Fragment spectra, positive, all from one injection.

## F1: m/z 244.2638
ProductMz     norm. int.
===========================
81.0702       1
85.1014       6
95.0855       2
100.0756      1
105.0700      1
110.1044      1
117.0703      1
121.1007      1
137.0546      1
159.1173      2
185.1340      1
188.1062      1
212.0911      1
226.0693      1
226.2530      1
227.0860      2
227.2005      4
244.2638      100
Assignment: Small ions: 85.1014 C6H13+. Eluted at 549 s.

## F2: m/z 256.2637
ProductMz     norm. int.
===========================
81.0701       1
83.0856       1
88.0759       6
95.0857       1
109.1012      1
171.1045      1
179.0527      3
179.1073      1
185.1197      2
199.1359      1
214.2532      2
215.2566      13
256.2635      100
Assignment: Small ions: 88.0759 C4H10NO+, 83.0856 C6H11+. Eluted at 552 s.

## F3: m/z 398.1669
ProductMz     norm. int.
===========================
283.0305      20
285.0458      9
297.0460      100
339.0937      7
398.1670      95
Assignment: Not annotated. Eluted at 566 s.

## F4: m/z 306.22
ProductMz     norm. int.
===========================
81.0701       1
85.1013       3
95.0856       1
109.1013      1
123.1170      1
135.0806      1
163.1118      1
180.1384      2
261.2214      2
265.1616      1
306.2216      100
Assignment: Small ions: 123.1170 C9H15+, 109.1013 C8H13+, 95.0856 C7H11+, 85.1013 C6H13+, 81.0701 C6H9+. Eluted at 568 s.

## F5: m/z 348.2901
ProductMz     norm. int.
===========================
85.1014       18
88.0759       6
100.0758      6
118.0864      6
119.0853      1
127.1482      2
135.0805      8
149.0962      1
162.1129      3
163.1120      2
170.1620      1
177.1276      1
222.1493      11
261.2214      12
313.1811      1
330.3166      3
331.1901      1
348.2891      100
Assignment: Small ions: 135.0805 C9H11O+, 118.0864 C5H12NO2+, 100.0758 C5H10NO+, 88.0759 C4H10NO+, 85.1014 C6H13+. Eluted at 569 s.

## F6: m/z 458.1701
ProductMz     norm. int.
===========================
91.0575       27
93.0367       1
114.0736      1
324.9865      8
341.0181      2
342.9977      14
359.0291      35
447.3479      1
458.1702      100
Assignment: Likely siloxane background ion. Eluted at 573 s.

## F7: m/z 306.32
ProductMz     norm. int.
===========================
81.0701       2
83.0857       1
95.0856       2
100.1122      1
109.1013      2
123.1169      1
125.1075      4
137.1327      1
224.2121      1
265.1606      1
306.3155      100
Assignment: Small ions: 100.1122 C6H14N+, 95.0856 C7H11+, 83.0857 C6H11+, 81.0701 C6H9+. Eluted at 576 s.

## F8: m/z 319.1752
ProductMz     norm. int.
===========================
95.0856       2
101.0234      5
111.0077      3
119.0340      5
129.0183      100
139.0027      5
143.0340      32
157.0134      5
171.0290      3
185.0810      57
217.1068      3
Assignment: Small ions: 143.0340 C6H7O4+, 129.0183 C5H5O4+, 119.0340 C4H7O4+. Eluted at 586 s.

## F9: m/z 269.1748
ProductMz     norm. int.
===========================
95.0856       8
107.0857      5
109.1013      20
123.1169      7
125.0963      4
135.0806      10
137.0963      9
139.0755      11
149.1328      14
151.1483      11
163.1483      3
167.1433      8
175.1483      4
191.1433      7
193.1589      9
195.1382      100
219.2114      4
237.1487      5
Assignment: Small ions: 151.1483 C11H19+, 149.1328 C11H17+, 139.0755 C8H11O2+, 135.0806 C9H11O+, 109.1013 C8H13+. Eluted at 588 s.

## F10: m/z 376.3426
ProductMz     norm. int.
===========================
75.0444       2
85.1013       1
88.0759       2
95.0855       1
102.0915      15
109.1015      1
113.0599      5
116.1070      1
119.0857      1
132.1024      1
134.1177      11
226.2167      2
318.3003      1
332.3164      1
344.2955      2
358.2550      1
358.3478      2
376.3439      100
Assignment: Small ions: 134.1177 C6H16NO2+, 113.0599 C6H9O2+, 102.0915 C5H12NO+, 88.0759 C4H10NO+, 75.0444 C3H7O2+. Eluted at 589 s.

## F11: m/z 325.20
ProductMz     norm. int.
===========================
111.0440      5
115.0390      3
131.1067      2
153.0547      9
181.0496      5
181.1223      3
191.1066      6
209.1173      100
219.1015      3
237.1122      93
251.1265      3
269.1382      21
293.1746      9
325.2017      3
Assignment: Small ions: 153.0547 C8H9O3+. Eluted at 606 s.

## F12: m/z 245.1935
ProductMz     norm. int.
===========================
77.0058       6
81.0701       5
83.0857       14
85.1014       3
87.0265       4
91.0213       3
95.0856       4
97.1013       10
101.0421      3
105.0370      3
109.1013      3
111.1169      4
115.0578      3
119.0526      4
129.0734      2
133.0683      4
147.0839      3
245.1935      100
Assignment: Small ions: 111.1169 C8H15+, 97.1013 C7H13+, 85.1014 C6H13+, 83.0857 C6H11+. Eluted at 613 s.

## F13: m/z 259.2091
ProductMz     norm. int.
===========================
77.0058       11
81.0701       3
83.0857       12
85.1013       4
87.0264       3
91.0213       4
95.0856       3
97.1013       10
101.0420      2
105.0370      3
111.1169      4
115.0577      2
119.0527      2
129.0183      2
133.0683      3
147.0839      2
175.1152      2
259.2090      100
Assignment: Small ions: 111.1169 C8H15+, 97.1013 C7H13+, 85.1013 C6H13+, 83.0857 C6H11+. Eluted at 630 s.

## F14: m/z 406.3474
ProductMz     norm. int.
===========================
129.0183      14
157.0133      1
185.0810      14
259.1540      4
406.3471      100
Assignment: Likely siloxane background ion. This scan alone may not settle the call. Eluted at 631 s.

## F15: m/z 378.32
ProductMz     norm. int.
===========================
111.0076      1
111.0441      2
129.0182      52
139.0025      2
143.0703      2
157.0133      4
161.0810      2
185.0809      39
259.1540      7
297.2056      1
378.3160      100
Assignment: Small ions: 157.0133 C6H5O5+, 129.0182 C5H5O4+. Eluted at 634 s.

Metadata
Source given for the study: environmental samples
Acquired on: Q Exactive
Sample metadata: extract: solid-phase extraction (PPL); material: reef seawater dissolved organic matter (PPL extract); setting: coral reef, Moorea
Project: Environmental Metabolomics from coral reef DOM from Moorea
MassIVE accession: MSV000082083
